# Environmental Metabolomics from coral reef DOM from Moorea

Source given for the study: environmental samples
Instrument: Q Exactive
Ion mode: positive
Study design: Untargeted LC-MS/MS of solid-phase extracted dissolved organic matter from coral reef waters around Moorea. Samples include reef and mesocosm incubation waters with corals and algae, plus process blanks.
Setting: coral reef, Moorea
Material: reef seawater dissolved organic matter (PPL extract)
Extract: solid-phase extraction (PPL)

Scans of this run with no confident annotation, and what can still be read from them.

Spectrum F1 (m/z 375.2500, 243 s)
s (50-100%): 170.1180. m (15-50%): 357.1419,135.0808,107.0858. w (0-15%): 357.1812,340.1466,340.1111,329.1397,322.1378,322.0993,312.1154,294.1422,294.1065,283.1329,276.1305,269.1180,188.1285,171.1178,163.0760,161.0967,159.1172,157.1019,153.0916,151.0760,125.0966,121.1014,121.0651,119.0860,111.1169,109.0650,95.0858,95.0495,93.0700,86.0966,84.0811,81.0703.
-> Low-mass fragments fit 170.1180 C9H16NO2+, 159.1172 C12H15+, 157.1019 C12H13+, 153.0916 C9H13O2+, 151.0760 C9H11O2+, 135.0808 C9H11O+, 125.0966 C8H13O+, 121.1014 C9H13+, 121.0651 C8H9O+, 119.0860 C9H11+, 111.1169 C8H15+, 109.0650 C7H9O+, 107.0858 C8H11+, 95.0858 C7H11+, 95.0495 C6H7O+, 93.0700 C7H9+, 86.0966 C5H12N+, 84.0811 C5H10N+, 81.0703 C6H9+. Formula: undetermined. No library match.

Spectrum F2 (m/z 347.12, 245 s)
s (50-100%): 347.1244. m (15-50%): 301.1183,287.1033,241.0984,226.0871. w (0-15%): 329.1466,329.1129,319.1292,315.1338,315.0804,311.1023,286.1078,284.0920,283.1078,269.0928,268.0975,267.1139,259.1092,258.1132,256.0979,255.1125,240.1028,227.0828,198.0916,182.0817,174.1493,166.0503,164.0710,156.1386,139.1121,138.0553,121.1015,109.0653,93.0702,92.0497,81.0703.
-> Low-mass fragments fit 156.1386 C9H18NO+, 139.1121 C9H15O+, 138.0553 C7H8NO2+, 121.1015 C9H13+, 109.0653 C7H9O+, 93.0702 C7H9+, 92.0497 C6H6N+, 81.0703 C6H9+. Formula: undetermined. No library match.

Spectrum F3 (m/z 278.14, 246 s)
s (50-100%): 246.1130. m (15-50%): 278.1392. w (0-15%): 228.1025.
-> Formula: undetermined. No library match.

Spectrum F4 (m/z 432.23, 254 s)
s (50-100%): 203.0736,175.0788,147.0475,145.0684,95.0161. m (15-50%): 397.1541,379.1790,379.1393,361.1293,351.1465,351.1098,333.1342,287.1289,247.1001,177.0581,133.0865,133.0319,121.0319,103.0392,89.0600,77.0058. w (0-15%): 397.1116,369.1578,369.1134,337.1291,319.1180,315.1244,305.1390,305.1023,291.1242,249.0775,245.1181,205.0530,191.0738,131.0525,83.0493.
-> Low-mass fragments fit 133.0865 C6H13O3+, 103.0392 C4H7O3+, 89.0600 C4H9O2+, 83.0493 C5H7O+. Possible markers: 133.0865 (polyethylene glycol unit), 89.0600 (polyethylene glycol unit). Formula: undetermined. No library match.

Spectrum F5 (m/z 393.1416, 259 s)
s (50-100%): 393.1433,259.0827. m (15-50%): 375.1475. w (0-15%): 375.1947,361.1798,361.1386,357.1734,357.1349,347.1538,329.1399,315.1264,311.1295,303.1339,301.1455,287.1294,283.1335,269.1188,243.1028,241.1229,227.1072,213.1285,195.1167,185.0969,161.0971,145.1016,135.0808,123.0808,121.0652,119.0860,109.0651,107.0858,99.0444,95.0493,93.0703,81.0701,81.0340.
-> Low-mass fragments fit 145.1016 C11H13+, 135.0808 C9H11O+, 123.0808 C8H11O+, 121.0652 C8H9O+, 119.0860 C9H11+, 109.0651 C7H9O+, 107.0858 C8H11+, 99.0444 C5H7O2+, 95.0493 C6H7O+, 93.0703 C7H9+, 81.0701 C6H9+, 81.0340 C5H5O+. Formula: undetermined. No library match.

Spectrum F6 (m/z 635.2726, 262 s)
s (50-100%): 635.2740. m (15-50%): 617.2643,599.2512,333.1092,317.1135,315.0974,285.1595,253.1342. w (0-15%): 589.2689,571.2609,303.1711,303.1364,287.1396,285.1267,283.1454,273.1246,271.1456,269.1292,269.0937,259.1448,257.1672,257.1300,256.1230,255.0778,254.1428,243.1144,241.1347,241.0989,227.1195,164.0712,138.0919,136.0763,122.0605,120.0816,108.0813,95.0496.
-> Low-mass fragments fit 138.0919 C8H12NO+, 136.0763 C8H10NO+, 122.0605 C7H8NO+, 108.0813 C7H10N+, 95.0496 C6H7O+. Possible markers: 136.0763 (tyrosine immonium). Formula: undetermined. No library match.

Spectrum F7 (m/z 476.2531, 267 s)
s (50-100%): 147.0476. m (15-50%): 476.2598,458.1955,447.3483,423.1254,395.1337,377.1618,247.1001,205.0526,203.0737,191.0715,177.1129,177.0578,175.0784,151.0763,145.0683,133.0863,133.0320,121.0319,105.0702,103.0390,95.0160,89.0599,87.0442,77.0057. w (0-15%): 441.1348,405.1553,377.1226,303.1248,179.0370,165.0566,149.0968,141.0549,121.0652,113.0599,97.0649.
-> Low-mass fragments fit 149.0968 C10H13O+, 141.0549 C7H9O3+, 133.0863 C6H13O3+, 121.0652 C8H9O+, 113.0599 C6H9O2+, 105.0702 C8H9+, 103.0390 C4H7O3+, 97.0649 C6H9O+, 89.0599 C4H9O2+, 87.0442 C4H7O2+. Possible markers: 133.0863 (polyethylene glycol unit), 89.0599 (polyethylene glycol unit). Formula: undetermined. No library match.

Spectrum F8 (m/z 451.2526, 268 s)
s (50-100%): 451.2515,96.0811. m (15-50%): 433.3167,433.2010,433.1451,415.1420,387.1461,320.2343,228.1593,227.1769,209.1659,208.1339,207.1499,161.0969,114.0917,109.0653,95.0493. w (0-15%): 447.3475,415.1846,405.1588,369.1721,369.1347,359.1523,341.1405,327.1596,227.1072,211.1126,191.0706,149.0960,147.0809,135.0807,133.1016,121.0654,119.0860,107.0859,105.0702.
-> Low-mass fragments fit 149.0960 C10H13O+, 135.0807 C9H11O+, 133.1016 C10H13+, 121.0654 C8H9O+, 119.0860 C9H11+, 114.0917 C6H12NO+, 109.0653 C7H9O+, 107.0859 C8H11+, 105.0702 C8H9+, 96.0811 C6H10N+, 95.0493 C6H7O+. Formula: undetermined. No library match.
